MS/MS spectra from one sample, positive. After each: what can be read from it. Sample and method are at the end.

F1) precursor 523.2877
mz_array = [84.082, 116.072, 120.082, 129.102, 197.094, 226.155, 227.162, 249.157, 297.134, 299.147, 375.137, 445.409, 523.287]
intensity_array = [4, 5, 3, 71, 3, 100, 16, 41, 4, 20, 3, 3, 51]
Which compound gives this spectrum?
Candidate ion formulas, none certain: C24H39N6O7+ (score 0.09, explains 84%). Fragments with one fitting formula: 129.102 C6H13N2O+. RT = 1.4 min

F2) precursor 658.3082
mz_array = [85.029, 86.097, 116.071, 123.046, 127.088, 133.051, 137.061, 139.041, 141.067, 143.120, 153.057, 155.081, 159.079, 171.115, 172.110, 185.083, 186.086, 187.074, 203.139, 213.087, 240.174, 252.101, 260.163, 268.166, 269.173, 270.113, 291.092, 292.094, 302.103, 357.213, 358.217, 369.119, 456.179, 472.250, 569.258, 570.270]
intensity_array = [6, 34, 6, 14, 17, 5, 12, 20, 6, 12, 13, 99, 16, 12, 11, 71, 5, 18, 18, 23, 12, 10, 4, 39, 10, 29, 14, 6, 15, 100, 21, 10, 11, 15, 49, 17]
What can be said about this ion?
Fragments with one fitting formula: 116.071 C5H10NO2+, 86.097 C5H12N+. RT = 1.7 min

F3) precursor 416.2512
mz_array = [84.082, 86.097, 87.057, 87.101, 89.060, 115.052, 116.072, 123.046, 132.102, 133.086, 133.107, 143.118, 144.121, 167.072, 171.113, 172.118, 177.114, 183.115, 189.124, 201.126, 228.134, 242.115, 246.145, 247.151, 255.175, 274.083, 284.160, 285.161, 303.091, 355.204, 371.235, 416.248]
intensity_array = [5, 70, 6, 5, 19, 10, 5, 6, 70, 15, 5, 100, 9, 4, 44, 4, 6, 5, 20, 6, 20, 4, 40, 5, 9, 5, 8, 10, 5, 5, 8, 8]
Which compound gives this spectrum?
Tentatively CC(C)CC(NC(=O)CNC(=O)CNC(=O)C(CC(C)C)NC(=O)CN)C(=O)O or a related isomer (C18H33N5O6, [M+H]+). Likely class: Polypeptides. Estimated probability 0.51. RT = 2.0 min.
Peak formulas, by exact mass: 416.248 C18H34N5O6+ precursor | 285.161 C17H21N2O2+ (CH13N3O4 lost) | 284.160 C13H22N3O4+ (C5H12N2O2 lost) | 246.145 C10H20N3O4+ (C8H14N2O2 lost) | 228.134 C10H18N3O3+ (C8H16N2O3 lost) | 189.124 C8H17N2O3+ | 177.114 C9H13N4+ | 171.113 C8H15N2O2+ | 143.118 C7H15N2O+ | 133.086 C6H13O3+ | 132.102 C6H14NO2+ | 89.060 C4H9O2+ | 86.097 C5H12N+
Chance of each structure for C18H33N5O6 [M+H]+: CC(C)CC(NC(=O)CNC(=O)CNC(=O)C(CC(C)C)NC(=O)CN)C(=O)O, p=0.21 | none of these, p=0.79

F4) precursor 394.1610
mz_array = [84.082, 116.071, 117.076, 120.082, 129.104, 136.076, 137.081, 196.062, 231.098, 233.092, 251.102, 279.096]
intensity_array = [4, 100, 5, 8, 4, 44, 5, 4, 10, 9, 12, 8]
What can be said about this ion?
Tentatively Tyr-Asp-Pro, NC(Cc1ccc(O)cc1)C(=O)NC(CC(=O)O)C(=O)N1CCCC1C(=O)O or a related isomer (C18H23N3O7, [M+H]+). Likely class: Carboxylic acids and derivatives. Estimated probability 0.66. RT = 0.6 min.
Peak formulas, by exact mass: 279.096 C13H15N2O5+ (C5H9NO2 lost) | 251.102 C12H15N2O4+ (C6H9NO3 lost) | 233.092 C12H13N2O3+ (C6H11NO4 lost) | 231.098 C9H15N2O5+ (C9H9NO2 lost) | 136.076 C8H10NO+ | 116.071 C5H10NO2+
Chance of each structure for C18H23N3O7 [M+H]+: Tyr-Asp-Pro, NC(Cc1ccc(O)cc1)C(=O)NC(CC(=O)O)C(=O)N1CCCC1C(=O)O, p=0.66 | none of these, p=0.34

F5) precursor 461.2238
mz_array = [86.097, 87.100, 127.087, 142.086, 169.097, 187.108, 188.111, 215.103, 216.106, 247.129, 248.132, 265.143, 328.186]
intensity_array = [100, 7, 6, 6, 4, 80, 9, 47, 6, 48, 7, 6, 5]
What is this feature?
Likely formula C19H32N4O9 ([M+H]+, ion C19H33N4O9+). Likely class: Polypeptides. A better scan would help confirm this. Estimated probability 0.92. RT = 1.6 min.
Peak formulas, by exact mass: 328.186 C15H26N3O5+ (C4H7NO4 lost) | 265.143 C15H21O4+ (C4H12N4O5 lost) | 247.129 C10H19N2O5+ | 215.103 C9H15N2O4+ | 187.108 C8H15N2O3+ | 169.097 C8H13N2O2+ | 142.086 C7H12NO2+ | 127.087 C6H11N2O+ | 86.097 C5H12N+

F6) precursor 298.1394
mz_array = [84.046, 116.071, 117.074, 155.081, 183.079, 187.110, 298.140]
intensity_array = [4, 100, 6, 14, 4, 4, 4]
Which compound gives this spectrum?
Tentative composition C13H20N3O5+. This ion alone may not settle the call. Estimated probability 0.64. RT = 0.8 min.
Peak formulas, by exact mass: 298.140 C13H20N3O5+ precursor | 155.081 C7H11N2O2+ (C6H9NO3 lost) | 116.071 C5H10NO2+ (C8H10N2O3 lost)

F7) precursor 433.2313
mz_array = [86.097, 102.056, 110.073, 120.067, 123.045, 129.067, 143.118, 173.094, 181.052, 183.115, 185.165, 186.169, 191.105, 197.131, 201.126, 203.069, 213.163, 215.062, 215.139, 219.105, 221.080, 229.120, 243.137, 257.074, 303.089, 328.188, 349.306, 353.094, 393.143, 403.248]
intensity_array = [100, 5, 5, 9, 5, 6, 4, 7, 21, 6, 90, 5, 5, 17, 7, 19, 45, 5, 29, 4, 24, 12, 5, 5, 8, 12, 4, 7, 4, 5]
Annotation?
Likely formula C18H32N4O8 ([M+H]+, ion C18H33N4O8+). A better scan would help confirm this. Estimated probability 0.77. RT = 0.7 min.
Peak formulas, by exact mass: 257.074 C5H13N4O8+ (C13H20 lost) | 243.137 C16H19O2+ (C2H14N4O6 lost) | 229.120 C13H15N3O+• | 221.080 C12H13O4+ | 215.139 C10H19N2O3+ | 213.163 C16H21+ | 203.069 C10H9N3O2+• | 185.165 C10H21N2O+ | 181.052 C12H7NO+• | 143.118 C7H15N2O+ | 123.045 C7H7O2+ | 102.056 C4H8NO2+ | 86.097 C5H12N+

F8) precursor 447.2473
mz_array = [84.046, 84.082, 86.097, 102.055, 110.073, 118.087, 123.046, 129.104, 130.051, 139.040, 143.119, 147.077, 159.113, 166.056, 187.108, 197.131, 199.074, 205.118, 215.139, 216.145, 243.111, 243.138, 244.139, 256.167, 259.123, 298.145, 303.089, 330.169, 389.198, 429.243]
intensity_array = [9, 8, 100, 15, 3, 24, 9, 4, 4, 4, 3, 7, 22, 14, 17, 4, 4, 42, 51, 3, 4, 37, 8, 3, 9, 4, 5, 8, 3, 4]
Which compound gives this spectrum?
Fragments with one fitting formula: 118.087 C5H12NO2+, 102.055 C4H8NO2+, 86.097 C5H12N+. RT = 1.7 min

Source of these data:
Listed for the study as a whole: Homo sapiens, environmental samples
MS platform: Orbitrap (Q-Exactive)
Study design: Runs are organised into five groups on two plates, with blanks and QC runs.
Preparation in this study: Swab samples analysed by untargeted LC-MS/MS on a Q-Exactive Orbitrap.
This injection: material: swab
Accession: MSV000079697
